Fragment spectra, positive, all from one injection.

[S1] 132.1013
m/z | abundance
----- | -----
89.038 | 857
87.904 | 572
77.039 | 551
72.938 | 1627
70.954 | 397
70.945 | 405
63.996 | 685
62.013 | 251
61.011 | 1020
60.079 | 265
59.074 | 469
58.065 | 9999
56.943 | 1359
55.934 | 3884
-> Ion C6H14NO2+, likely [M+H]+ of C6H13NO2; structure open. Class: Carboxylic acids and derivatives. Confidence 0.72. tR 49 s.
Peak assignments: m/z 58.065 C3H8N+ (loss of C3H6O2)

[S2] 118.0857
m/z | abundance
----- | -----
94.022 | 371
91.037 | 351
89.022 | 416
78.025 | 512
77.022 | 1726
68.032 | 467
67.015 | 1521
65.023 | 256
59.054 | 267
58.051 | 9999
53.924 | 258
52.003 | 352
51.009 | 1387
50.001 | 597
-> Ion formula C5H12NO2+; adduct and structure open. This scan alone may not settle the call. Much of the strong signal is not assigned to this ion. tR 53 s.

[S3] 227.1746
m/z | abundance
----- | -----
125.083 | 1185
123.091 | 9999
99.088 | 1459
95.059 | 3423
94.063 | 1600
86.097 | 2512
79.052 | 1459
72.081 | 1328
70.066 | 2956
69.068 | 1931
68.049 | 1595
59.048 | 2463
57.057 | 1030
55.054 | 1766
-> Tentative composition C12H23N2O2+. Confidence 0.65. tR 45 s.
Possible structures for C12H22N2O2 [M+H]+ (probability): Cyclo-(Leu-Ile), CCC(C)C1N=C(O)C(CC(C)C)N=C1O: 18%; none of these: 82%
Peak assignments: m/z 55.054 C4H7+ (loss of C8H16N2O2); m/z 59.048 C3H7O+ (loss of C9H16N2O); m/z 68.049 C4H6N+ (loss of C8H17NO2); m/z 69.068 C5H9+ (loss of C7H14N2O2); m/z 70.066 C4H8N+ (loss of C8H15NO2); m/z 72.081 C4H10N+ (loss of C8H13NO2); m/z 86.097 C5H12N+ (loss of C7H11NO2); m/z 95.059 C5H7N2+ (loss of C7H16O2); m/z 123.091 C7H11N2+ (loss of C5H12O2)

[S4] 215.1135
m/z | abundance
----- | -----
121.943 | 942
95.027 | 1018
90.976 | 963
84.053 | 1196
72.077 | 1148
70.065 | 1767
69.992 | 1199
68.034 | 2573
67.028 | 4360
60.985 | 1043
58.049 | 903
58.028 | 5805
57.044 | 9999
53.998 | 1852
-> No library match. Tentative formulas, best first: C8H15N4O3+ 0.08. By mass alone: 70.065 C4H8N+, 67.028 C3H3N2+, 58.028 C2H4NO+, 57.044 C2H5N2+. Often a marker: 70.065 (proline immonium); isomers are possible. tR 39 s.

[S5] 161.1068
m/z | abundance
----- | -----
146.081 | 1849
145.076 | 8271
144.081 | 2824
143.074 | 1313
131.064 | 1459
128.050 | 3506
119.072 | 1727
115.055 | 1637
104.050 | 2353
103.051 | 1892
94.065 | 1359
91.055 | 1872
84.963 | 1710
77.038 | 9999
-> Ion C10H13N2+, likely [M+H]+ of C10H12N2; structure open. This scan alone may not settle the call. Confidence 0.77. tR 51 s.
Peak assignments: m/z 77.038 C6H5+ (loss of C4H8N2); m/z 91.055 C7H7+ (loss of C3H6N2); m/z 94.065 C6H8N+ (loss of C4H5N); m/z 104.050 C7H6N+ (loss of C3H7N); m/z 115.055 C9H7+ (loss of CH6N2); m/z 144.081 C10H10N+ (loss of NH3); m/z 145.076 C9H9N2+ (loss of CH4)

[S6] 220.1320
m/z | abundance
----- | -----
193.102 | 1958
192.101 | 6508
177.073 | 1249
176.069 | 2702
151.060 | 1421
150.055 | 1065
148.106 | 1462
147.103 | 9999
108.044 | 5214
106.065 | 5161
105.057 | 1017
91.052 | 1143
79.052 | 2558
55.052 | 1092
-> Tentative composition C13H18NO2+. Much of the strong signal is not assigned to this ion. tR 38 s.

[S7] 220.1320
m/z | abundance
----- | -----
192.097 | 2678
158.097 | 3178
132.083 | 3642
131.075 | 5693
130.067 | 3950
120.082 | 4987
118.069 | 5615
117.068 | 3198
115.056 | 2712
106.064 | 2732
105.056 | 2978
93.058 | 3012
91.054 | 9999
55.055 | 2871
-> Ion C13H18NO2+, likely [M+H]+ of C13H17NO2; structure open. Much of the strong signal is not assigned to this ion. tR 43 s.

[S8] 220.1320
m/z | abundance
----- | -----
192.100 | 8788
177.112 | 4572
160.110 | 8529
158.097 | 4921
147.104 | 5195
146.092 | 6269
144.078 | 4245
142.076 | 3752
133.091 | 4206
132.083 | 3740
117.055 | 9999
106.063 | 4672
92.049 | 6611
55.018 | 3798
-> Ion C13H18NO2+, likely [M+H]+ of C13H17NO2; structure open. Much of the strong signal is not assigned to this ion. tR 45 s.

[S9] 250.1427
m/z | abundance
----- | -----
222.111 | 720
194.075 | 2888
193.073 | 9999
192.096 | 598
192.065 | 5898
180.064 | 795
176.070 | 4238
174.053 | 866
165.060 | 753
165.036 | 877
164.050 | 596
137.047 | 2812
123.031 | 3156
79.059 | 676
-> Tentative composition C14H20NO3+. Confidence 0.84. tR 48 s.
Peak assignments: m/z 176.070 C10H10NO2+ (loss of C4H10O); m/z 180.064 C9H10NO3+ (loss of C5H10); m/z 192.065 C10H10NO3+ (loss of C4H10); m/z 222.111 C12H16NO3+ (loss of C2H4)

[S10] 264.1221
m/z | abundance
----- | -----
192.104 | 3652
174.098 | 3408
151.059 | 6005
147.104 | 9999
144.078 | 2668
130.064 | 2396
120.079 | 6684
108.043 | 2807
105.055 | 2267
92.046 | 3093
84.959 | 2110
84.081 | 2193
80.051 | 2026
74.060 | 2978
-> Tentative composition C14H18NO4+. Confidence 0.63. tR 41 s.
Peak assignments: m/z 74.060 C3H8NO+ (loss of C11H10O3); m/z 80.051 C5H6N+ (loss of C9H12O4); m/z 84.081 C5H10N+ (loss of C9H8O4); m/z 105.055 C4H9O3+ (loss of C10H9NO); m/z 120.079 C8H10N+ (loss of C6H8O4); m/z 130.064 C9H8N+ (loss of C5H10O4)

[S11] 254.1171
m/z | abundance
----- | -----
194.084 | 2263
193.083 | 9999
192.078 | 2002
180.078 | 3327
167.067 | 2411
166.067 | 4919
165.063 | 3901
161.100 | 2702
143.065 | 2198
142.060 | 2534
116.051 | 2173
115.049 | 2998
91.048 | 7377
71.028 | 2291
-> Ion formula C16H16NO2+; adduct and structure open. This scan alone may not settle the call. Much of the strong signal is not assigned to this ion. tR 58 s.

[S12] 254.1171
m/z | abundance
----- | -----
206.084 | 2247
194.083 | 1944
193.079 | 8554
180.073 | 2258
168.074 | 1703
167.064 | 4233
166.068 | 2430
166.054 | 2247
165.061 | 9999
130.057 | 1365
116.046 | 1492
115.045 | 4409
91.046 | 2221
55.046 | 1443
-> Ion formula C16H16NO2+; adduct and structure open. This scan alone may not settle the call. Much of the strong signal is not assigned to this ion. tR 57 s.

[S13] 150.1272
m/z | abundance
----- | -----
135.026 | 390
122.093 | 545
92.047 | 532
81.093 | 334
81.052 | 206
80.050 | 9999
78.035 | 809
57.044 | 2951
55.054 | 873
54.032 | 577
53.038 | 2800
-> Ion formula C10H16N+; adduct and structure open. This scan alone may not settle the call. Confidence 0.98. tR 44 s.
Possible structures for C10H16N [M]+ (probability): 1-pentylpyridin-1-ium, CCCCC[n+]1ccccc1: 9%; 1-pentan-3-ylpyridin-1-ium, CCC(CC)[n+]1ccccc1: 3%; 1-(2-methylbutyl)pyridin-1-ium, CCC(C)C[n+]1ccccc1: 3%; none of these: 85%
Peak assignments: m/z 53.038 C4H5+ (loss of C6H11N); m/z 55.054 C4H7+ (loss of C6H9N); m/z 80.050 C5H6N+ (loss of C5H10)

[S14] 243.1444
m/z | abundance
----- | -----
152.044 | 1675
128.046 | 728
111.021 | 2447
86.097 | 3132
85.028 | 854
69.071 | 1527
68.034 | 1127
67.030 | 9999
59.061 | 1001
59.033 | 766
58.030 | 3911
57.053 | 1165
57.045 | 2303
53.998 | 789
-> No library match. Tentative formulas, best first: C10H19N4O3+ 0.08. By mass alone: 86.097 C5H12N+, 67.030 C3H3N2+, 59.061 C2H7N2+, 58.030 C2H4NO+, 57.045 C2H5N2+. tR 55 s.

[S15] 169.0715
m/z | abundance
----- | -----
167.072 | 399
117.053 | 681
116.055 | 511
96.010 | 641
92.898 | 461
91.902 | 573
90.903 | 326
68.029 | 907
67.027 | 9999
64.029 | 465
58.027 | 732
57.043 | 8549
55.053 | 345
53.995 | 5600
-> Tentative composition C6H9N4O2+. The call may need more than this one scan. Much of the strong signal is not assigned to this ion. tR 56 s.

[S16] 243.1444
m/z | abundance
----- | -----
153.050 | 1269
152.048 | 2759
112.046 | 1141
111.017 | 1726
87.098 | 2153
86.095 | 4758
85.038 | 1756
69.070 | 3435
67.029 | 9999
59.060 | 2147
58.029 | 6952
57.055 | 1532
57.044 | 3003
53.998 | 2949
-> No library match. Tentative formulas, best first: C10H19N4O3+ 0.25. By mass alone: 86.095 C5H12N+, 85.038 C3H5N2O+, 67.029 C3H3N2+, 59.060 C2H7N2+, 58.029 C2H4NO+, 57.044 C2H5N2+. Often a marker: 86.095 (leucine or isoleucine immonium); isomers are possible. tR 56 s.

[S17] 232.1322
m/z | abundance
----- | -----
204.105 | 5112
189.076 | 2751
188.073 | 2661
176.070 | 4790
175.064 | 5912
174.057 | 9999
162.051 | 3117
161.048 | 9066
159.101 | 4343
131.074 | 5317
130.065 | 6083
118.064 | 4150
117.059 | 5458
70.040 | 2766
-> Ion C14H18NO2+, likely [M+H]+ of C14H17NO2; structure open. Much of the strong signal is not assigned to this ion. tR 51 s.

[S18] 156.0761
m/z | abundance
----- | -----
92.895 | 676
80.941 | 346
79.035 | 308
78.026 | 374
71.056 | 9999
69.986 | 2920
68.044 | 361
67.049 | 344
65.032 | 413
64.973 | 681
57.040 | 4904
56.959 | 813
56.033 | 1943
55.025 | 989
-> Tentative composition C6H10N3O2+. This scan alone may not settle the call. Much of the strong signal is not assigned to this ion. tR 58 s.

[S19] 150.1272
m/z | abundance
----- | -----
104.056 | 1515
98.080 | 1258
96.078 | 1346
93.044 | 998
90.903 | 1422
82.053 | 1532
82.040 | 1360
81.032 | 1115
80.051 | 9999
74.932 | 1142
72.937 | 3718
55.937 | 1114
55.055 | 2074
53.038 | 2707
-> Ion formula C10H16N+; adduct and structure open. Much of the strong signal is not assigned to this ion. tR 47 s.

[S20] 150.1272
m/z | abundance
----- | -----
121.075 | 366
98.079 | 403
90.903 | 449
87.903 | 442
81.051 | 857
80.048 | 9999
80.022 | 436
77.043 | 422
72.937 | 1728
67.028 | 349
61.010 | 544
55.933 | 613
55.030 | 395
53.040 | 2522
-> Ion formula C10H16N+; adduct and structure open. This scan alone may not settle the call. Confidence 0.98. tR 41 s.
Possible structures for C10H16N [M]+ (probability): 1-pentylpyridin-1-ium, CCCCC[n+]1ccccc1: 13%; 1-pentan-3-ylpyridin-1-ium, CCC(CC)[n+]1ccccc1: 4%; 1-(2-methylbutyl)pyridin-1-ium, CCC(C)C[n+]1ccccc1: 4%; none of these: 79%
Peak assignments: m/z 53.040 C4H5+ (loss of C6H11N); m/z 80.048 C5H6N+ (loss of C5H10)

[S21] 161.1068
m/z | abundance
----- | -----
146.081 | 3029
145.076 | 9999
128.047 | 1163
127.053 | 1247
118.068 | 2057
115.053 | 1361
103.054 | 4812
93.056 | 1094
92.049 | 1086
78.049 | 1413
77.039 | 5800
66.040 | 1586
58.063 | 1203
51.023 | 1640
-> Ion C10H13N2+, likely [M+H]+ of C10H12N2; structure open. Confidence 0.83. tR 52 s.
Peak assignments: m/z 51.023 C4H3+ (loss of C6H10N2); m/z 77.039 C6H5+ (loss of C4H8N2); m/z 92.049 C6H6N+ (loss of C4H7N); m/z 103.054 C8H7+ (loss of C2H6N2); m/z 115.053 C9H7+ (loss of CH6N2); m/z 145.076 C9H9N2+ (loss of CH4)

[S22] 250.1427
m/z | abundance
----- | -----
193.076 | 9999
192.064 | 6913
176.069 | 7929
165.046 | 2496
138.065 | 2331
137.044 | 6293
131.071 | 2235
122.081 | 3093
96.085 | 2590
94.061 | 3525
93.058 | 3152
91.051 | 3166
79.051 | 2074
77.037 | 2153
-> Tentative composition C14H20NO3+. Much of the strong signal is not assigned to this ion. tR 50 s.

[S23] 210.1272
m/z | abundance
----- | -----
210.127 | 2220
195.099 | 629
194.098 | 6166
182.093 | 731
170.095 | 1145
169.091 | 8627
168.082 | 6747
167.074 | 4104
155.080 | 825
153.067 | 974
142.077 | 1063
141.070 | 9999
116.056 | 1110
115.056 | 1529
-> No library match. No formula scored well. Precursor loses C3H6 to 168.082. By mass alone: 141.070 C11H9+. tR 55 s.

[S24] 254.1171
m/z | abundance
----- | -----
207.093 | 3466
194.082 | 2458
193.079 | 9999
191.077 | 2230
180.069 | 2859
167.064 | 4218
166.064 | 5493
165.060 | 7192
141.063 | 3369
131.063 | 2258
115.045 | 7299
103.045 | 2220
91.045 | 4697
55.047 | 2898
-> Ion formula C16H16NO2+; adduct and structure open. This scan alone may not settle the call. Much of the strong signal is not assigned to this ion. tR 55 s.

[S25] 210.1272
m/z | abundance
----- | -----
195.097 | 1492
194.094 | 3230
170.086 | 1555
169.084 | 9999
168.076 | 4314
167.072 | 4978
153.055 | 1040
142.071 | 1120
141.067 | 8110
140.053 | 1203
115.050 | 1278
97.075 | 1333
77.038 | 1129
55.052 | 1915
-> Tentative composition C15H16N+. The call may need more than this one scan. Much of the strong signal is not assigned to this ion. tR 56 s.

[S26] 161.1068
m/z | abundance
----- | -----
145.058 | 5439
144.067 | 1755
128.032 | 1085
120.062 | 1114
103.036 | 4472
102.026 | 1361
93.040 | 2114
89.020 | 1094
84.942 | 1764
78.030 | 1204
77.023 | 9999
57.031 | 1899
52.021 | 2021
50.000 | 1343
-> Ion formula C10H13N2+; adduct and structure open. This scan alone may not settle the call. Much of the strong signal is not assigned to this ion. tR 53 s.

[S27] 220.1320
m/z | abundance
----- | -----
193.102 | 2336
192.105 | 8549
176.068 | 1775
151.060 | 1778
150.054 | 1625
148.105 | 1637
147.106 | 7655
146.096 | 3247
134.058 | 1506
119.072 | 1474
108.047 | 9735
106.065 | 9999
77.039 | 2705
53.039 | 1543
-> Tentative composition C13H18NO2+. Much of the strong signal is not assigned to this ion. tR 39 s.

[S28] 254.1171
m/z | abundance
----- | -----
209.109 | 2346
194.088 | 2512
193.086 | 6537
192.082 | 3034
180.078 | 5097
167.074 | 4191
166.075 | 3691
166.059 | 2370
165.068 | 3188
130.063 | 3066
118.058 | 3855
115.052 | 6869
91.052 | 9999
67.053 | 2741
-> Tentative composition C16H16NO2+. Much of the strong signal is not assigned to this ion. tR 58 s.

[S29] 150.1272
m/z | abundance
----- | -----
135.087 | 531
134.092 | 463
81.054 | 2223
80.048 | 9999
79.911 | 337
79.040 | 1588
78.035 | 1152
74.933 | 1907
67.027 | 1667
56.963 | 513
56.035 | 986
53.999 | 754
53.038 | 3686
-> Ion formula C10H16N+; adduct and structure open. This scan alone may not settle the call. Confidence 0.98. tR 42 s.
Possible structures for C10H16N [M]+ (probability): 1-pentylpyridin-1-ium, CCCCC[n+]1ccccc1: 9%; 1-pentan-3-ylpyridin-1-ium, CCC(CC)[n+]1ccccc1: 3%; 1-(2-methylbutyl)pyridin-1-ium, CCC(C)C[n+]1ccccc1: 3%; none of these: 85%
Peak assignments: m/z 53.038 C4H5+ (loss of C6H11N); m/z 78.035 C5H4N+ (loss of C5H12); m/z 80.048 C5H6N+ (loss of C5H10)

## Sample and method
Study organism: Marine sponges, algae and tunicates
Study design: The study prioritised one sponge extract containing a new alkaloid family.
Run details: extract: n-BuOH partition of EtOH extract; method: UPLC-QTOF MS/MS, Agilent 6545; material: marine sponge n-BuOH extract
Project: Marine Specimens Lab
